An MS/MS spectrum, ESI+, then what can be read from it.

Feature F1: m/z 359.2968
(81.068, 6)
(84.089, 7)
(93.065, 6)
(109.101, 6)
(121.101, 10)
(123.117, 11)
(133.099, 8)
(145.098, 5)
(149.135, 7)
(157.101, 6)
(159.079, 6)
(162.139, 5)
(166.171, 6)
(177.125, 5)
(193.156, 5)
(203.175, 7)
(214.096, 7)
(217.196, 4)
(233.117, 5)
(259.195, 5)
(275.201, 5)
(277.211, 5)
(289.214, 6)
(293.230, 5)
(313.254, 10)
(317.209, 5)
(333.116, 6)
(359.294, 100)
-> Ion formula C24H39O2+; adduct and structure open. It comes off at 700 s.

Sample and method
Organism or sample type: Mus musculus
Acquired on: maXis
Antibiotics: none
Genotype: Iga knockout
Time: 11 months
Health: obese no IgA
Treatment: high-fat diet
Extract: ethanol-water (9:1)
Strain: C57Bl/6
Material: feces
Method: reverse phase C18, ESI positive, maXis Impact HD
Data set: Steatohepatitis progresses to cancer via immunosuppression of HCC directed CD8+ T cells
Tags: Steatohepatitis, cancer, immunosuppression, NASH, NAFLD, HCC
